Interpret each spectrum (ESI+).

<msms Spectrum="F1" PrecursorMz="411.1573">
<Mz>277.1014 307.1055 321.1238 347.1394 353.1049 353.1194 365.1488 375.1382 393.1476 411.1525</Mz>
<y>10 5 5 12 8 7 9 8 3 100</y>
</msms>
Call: Mass differences fit H2O to 393.1476, 2 H2O to 375.1382. RT = 7.7 min

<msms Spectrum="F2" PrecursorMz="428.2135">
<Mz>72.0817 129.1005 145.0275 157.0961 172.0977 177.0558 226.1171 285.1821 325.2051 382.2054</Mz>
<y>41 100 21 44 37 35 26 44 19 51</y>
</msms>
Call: Small ions: 72.0817 C4H10N+. RT = 7.7 min

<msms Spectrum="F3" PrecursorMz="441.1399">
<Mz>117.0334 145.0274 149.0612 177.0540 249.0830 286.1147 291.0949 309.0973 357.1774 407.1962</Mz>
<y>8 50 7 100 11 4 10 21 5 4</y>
<ann>"C8H5O+" "C9H5O2+" "" "C10H9O3+" "" "" "" "C15H17O7+" "" ""</ann>
</msms>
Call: Ion formula probably C20H25O11+. May be an in-source fragment. RT = 7.7 min

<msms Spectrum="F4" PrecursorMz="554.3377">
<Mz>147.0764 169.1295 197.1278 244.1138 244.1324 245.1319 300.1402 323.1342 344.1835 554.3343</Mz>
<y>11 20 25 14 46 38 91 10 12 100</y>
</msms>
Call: Ion C26H45N6O7+, likely [M+H]+ of C26H44N6O7; structure open. Class: Polypeptides. What was isolated is the M+1 isotope of that ion. RT = 7.7 min

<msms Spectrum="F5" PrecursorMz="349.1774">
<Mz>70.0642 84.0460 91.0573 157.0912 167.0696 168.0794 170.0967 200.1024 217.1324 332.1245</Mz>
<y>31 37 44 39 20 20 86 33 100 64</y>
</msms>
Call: Small ions: 170.0967 C12H12N+, 70.0642 C4H8N+. Possible markers: 70.0642 (proline immonium). RT = 7.7 min

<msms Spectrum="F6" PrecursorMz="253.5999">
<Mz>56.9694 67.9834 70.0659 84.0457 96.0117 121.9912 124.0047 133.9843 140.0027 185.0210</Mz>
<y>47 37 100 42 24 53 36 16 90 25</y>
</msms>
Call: No annotation. RT = 7.7 min

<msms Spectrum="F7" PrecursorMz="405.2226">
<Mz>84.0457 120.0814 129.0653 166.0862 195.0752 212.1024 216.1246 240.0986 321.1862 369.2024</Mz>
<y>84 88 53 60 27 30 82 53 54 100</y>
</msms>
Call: Mass differences fit 2 H2O to 369.2024. Small ions: 120.0814 C8H10N+. Possible markers: 120.0814 (phenylalanine immonium). RT = 7.7 min

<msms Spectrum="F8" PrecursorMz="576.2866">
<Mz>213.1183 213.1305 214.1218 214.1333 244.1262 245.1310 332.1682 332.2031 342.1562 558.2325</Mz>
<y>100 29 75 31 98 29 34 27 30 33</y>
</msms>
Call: Not annotated. RT = 7.7 min

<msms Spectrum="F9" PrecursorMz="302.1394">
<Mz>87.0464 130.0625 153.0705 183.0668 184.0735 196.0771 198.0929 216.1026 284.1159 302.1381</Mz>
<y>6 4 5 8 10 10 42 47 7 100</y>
<ann>"" "" "C12H9+" "C12H9NO+•" "C9H12O4+•" "C13H10NO+" "" "C13H14NO2+ (C4H6O2 lost)" "" "precursor"</ann>
</msms>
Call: Ion C17H20NO4+, likely [M+H]+ of C17H19NO4; structure open. RT = 7.8 min

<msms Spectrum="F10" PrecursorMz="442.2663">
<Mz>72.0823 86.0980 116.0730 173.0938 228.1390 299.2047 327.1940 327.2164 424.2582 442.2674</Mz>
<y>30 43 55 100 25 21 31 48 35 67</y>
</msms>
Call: Mass differences fit H2O to 424.2582. RT = 7.8 min

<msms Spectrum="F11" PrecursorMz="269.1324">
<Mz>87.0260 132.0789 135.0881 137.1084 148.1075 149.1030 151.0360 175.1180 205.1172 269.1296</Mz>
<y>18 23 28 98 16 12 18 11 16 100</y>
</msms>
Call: Mass differences fit CH2O2 + H2O to 205.1172. Small ions: 148.1075 C5H14N3O2+, 137.1084 C8H13N2+. RT = 7.8 min

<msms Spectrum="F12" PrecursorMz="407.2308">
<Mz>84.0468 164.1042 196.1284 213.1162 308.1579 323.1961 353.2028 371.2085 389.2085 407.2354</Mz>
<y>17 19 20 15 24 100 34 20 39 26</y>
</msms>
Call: Mass differences fit 2 H2O to 371.2085. RT = 7.8 min

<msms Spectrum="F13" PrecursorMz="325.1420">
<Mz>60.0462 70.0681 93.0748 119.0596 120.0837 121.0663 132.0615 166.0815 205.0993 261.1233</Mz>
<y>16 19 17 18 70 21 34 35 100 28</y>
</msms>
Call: No confident match or formula. RT = 7.8 min

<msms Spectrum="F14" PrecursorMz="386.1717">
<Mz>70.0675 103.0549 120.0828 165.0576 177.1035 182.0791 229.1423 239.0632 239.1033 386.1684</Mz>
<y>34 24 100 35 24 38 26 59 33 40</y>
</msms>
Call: Ion C20H24N3O5+, likely [M+H]+ of C20H23N3O5; structure open. RT = 7.8 min

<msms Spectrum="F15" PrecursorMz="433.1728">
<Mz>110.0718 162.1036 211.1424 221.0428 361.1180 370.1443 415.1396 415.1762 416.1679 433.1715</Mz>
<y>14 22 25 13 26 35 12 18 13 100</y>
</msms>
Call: No annotation. RT = 7.8 min

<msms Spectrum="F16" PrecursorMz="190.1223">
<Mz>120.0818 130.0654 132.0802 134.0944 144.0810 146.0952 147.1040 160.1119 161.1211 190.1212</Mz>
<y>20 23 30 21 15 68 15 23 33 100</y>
<ann>"C8H10N+ (C4H6O lost)" "C9H8N+ (C3H8O lost)" "C9H10N+ (C3H6O lost)" "" "C10H10N+ (C2H6O lost)" "" "C10H13N+•" "C11H14N+ (CH2O lost)" "C11H15N+•" "precursor"</ann>
</msms>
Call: Ion C12H16NO+, likely [M+H]+ of C12H15NO; structure open. RT = 7.8 min

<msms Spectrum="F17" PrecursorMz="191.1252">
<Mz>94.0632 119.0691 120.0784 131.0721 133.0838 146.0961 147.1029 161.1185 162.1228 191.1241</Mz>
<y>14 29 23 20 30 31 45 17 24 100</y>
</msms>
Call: Composition C12H16NO+; not identified further. What was isolated is the M+1 isotope of that ion. RT = 7.8 min

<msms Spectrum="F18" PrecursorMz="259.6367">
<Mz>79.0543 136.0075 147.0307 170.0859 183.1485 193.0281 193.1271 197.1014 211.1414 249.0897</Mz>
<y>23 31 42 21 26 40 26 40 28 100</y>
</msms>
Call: Not annotated. RT = 7.8 min

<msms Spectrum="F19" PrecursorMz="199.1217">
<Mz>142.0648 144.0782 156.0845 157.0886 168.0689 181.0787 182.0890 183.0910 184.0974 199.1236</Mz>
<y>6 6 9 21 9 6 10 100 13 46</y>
<ann>"C10H8N+ (C3H7N lost)" "" "" "C11H11N+•" "" "" "" "C12H11N2+ (CH4 lost)" "" "precursor"</ann>
</msms>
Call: Ion formula probably C13H15N2+. RT = 7.9 min.
Possible structures for C13H14N2 [M+H]+ (probability): CN(C)c1ccc(-c2ccncc2)cc1: 13% | not listed: 87%

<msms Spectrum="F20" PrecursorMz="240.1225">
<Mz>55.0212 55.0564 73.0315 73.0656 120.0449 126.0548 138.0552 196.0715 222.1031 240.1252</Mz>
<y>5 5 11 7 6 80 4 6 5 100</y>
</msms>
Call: Formula candidates: C12H18NO4+, score 0.79. Top candidate: [M+H]+ of C12H17NO4. Assuming C12H18NO4+: peaks explained: 138.0552 C7H8NO2+, 126.0548 C6H8NO2+, 120.0449 C7H6NO+, 73.0656 C4H9O+. RT = 7.9 min

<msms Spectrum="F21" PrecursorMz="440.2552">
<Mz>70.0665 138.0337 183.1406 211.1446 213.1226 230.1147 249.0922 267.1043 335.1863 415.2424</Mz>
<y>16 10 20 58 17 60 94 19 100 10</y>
<ann>"" "" "" "C11H19N2O2+" "C10H17N2O3+" "C9H16N3O4+" "C17H13O2+" "" "" ""</ann>
</msms>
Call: Ion formula probably C25H34N3O4+. The call may need more than this one scan. RT = 7.9 min.
Possible structures for C25H33N3O4 [M+H]+ (probability): COC(=O)C(Cc1ccccc1)NC(=O)C(CC(C)C)NC(=O)C(N)Cc1ccccc1: 15% | COC(=O)C(Cc1ccccc1)NC(=O)C(Cc1ccccc1)NC(=O)C(N)CC(C)C (in silico): 4% | not listed: 81%

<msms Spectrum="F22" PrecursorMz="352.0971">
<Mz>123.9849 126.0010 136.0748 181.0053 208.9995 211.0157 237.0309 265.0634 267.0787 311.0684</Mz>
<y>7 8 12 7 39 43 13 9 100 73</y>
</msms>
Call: Formula candidates: C15H18N3O5S+, score 0.08. RT = 7.9 min

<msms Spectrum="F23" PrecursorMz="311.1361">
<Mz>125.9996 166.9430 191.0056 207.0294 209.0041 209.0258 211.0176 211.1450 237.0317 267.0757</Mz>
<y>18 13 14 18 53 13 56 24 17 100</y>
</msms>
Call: Composition C16H20N2NaO3+; not identified further. Another ion of the same compound would help confirm this. RT = 7.9 min

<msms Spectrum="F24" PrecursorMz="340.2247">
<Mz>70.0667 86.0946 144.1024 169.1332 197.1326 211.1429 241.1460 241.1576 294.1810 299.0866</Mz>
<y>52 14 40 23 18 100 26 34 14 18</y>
<ann>"" "" "C7H14NO2+" "C9H17N2O+" "C15H17+" "C11H19N2O2+" "C16H19NO+•" "C15H19N3+•" "C15H24N3O3+ (C2H6O lost)" ""</ann>
</msms>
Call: Ion C17H30N3O4+, likely [M+H]+ of C17H29N3O4; structure open. A better scan would help confirm this. RT = 7.9 min

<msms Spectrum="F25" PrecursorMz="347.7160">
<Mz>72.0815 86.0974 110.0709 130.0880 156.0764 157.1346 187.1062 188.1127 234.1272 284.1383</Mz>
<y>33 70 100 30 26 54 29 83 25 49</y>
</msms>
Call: Small ions: 86.0974 C5H12N+, 72.0815 C4H10N+. Possible markers: 86.0974 (leucine or isoleucine immonium). RT = 7.9 min

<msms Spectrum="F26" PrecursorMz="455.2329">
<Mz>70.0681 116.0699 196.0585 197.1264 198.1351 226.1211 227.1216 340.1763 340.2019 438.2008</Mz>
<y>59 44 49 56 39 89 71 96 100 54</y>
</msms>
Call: Small ions: 116.0699 C5H10NO2+. RT = 7.9 min

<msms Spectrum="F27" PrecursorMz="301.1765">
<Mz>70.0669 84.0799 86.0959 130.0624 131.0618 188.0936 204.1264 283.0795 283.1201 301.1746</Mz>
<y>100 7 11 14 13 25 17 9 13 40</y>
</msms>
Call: Small ions: 86.0959 C5H12N+, 84.0799 C5H10N+. RT = 7.9 min

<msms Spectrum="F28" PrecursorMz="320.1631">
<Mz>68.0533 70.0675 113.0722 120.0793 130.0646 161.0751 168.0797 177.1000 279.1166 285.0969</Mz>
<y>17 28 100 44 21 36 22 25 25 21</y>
<ann>"" "" "C5H9N2O+" "" "C9H8N+" "C6H13N2OS+" "" "" "" ""</ann>
</msms>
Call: Ion formula probably C13H26N3O4S+. RT = 7.9 min.
Possible structures for C13H25N3O4S [M+H]+ (probability): Gly-Met-Leu, CSCCC(NC(=O)CN)C(=O)NC(CC(C)C)C(=O)O: 19% | Gly-Met-Ile, CCC(C)C(NC(=O)C(CCSC)NC(=O)CN)C(=O)O: 15% | Met-Gly-Leu, CSCCC(N)C(=O)NCC(=O)NC(CC(C)C)C(=O)O: 6% | Met-Gly-Ile, CCC(C)C(NC(=O)CNC(=O)C(N)CCSC)C(=O)O: 4% | not listed: 56%

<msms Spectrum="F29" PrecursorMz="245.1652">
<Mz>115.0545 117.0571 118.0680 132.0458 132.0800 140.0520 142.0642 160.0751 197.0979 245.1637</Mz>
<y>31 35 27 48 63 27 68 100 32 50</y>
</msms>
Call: Formula candidates: C15H21N2O+, score 0.70. Top candidate: [M+H]+ of C15H20N2O. Assuming C15H21N2O+: fragments: 160.0751 C10H10NO+, 142.0642 C10H8N+, 132.0800 C9H10N+, 115.0545 C9H7+. RT = 8.0 min

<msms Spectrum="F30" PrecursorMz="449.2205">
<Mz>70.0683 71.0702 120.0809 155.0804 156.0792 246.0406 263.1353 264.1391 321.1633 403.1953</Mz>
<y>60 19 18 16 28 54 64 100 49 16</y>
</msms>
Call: Ion C21H30N5O6+, likely [M+H]+ of C21H29N5O6; structure open. What was isolated is the M+1 isotope of that ion. RT = 8.0 min

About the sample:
Source given for the study: vinegar
Acquired on: Agilent 5977B,  TripleTOF5600
This injection: material: commercial vinegar
Title: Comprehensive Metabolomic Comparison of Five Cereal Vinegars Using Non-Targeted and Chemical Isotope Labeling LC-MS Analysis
